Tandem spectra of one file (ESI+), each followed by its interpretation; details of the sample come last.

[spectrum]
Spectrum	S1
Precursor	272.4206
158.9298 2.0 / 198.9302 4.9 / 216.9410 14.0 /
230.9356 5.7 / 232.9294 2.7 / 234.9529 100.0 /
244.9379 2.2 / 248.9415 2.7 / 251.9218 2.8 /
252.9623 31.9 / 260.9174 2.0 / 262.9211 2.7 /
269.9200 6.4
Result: Likely inorganic or metal-containing ion. Confidence 0.80. Elutes at 158 s.

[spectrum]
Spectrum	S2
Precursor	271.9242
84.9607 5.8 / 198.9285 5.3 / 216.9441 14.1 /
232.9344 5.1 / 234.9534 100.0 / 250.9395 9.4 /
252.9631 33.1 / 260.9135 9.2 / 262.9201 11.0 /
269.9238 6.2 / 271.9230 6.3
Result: Likely inorganic or metal-containing ion. Confidence 0.80. Elutes at 248 s.

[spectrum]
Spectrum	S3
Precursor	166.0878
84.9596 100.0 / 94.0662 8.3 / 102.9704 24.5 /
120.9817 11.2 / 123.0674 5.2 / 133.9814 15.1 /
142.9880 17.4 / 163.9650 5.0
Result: Composition C9H12NO2+; not identified further. Much of the strong signal is not assigned to this ion. Elutes at 254 s.

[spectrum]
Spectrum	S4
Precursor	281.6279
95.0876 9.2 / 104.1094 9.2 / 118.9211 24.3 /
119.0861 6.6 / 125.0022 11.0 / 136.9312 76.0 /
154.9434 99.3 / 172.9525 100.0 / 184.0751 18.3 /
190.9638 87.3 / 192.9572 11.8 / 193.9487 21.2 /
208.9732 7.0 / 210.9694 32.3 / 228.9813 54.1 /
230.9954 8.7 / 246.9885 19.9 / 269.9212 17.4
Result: Likely inorganic or metal-containing ion. Confidence 0.80. Elutes at 392 s.

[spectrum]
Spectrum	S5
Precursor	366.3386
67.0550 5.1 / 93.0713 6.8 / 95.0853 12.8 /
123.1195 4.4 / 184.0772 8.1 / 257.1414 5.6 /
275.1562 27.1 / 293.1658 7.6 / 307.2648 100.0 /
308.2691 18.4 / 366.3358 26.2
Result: Mass differences fit C3H9N to 307.2648. Candidate ion formulas, none certain: C23H44NO2+ (score 0.51, explains 49%). Top candidate: [M+H]+ of C23H43NO2. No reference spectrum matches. Elutes at 417 s.

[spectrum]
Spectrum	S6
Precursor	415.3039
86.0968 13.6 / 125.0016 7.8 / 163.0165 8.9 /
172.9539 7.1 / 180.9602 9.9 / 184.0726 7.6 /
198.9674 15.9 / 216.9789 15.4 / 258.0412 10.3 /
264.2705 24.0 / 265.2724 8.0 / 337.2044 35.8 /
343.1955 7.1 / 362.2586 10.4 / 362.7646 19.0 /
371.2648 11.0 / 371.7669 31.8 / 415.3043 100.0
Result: No formula scored well. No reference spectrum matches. Elutes at 418 s.

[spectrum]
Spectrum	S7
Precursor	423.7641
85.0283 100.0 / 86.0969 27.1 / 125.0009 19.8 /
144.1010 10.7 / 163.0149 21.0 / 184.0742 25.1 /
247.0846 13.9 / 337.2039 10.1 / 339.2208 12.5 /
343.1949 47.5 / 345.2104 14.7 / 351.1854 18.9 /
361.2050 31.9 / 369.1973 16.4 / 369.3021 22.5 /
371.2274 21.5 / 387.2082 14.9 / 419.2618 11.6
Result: No formula scored well. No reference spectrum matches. Elutes at 451 s.

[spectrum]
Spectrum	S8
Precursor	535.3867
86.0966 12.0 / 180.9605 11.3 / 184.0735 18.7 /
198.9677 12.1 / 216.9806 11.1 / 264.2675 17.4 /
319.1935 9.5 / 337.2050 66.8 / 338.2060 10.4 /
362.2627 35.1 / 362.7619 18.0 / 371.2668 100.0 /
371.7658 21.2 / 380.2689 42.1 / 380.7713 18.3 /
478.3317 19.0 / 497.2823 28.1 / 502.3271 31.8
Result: No formula scored well. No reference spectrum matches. Elutes at 472 s.

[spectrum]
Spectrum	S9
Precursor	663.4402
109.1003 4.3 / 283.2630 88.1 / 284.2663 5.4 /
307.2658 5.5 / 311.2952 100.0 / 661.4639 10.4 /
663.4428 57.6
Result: Candidate ion formulas, none certain: C38H64O7P+ (score 0.19, explains 74%). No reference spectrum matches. Elutes at 600 s.

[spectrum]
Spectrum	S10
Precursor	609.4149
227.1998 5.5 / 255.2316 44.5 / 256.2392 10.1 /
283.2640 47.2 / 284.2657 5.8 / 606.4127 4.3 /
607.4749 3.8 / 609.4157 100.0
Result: Candidate ion formulas, none certain: C38H57O6+ (score 0.18, explains 66%). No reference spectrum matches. Elutes at 629 s.

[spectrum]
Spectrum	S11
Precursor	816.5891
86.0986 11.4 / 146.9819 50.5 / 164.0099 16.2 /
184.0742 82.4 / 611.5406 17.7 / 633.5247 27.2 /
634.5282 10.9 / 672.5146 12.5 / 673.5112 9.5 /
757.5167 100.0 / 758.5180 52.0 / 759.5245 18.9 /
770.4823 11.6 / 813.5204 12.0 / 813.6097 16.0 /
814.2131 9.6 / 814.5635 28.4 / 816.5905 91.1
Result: Mass differences fit C3H9N to 757.5167. Probably PC O-38:5, C46H84NO7P, as [M+Na]+. Confidence 0.79. Elutes at 632 s.

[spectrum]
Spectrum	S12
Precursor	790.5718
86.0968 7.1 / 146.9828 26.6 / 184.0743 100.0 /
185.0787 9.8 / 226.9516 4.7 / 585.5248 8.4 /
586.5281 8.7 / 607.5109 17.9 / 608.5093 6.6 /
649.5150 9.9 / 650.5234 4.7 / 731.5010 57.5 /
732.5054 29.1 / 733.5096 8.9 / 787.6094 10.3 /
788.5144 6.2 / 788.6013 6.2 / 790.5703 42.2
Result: Mass differences fit C3H9N to 731.5010. Tentative composition C44H82NNaO7P+. Class: Glycerophospholipids. Confidence 0.74. Elutes at 640 s.

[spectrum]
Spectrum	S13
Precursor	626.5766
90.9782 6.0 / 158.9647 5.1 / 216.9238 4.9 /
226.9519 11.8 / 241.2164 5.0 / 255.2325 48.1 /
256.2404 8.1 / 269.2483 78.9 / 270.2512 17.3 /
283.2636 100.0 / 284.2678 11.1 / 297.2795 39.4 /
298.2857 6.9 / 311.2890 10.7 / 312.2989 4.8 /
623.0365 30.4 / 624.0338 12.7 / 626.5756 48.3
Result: Candidate ion formulas, none certain: C38H76NO5+ (score 0.19, explains 49%). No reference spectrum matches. Elutes at 645 s.

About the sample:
Organism: Mus musculus
Acquired on: impact
Preparation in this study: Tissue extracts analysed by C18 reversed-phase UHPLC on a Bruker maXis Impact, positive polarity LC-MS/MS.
Treatment: GBS colonization
Material: uterus
Method: C18 RP-UHPLC positive maXis Impact
Accession: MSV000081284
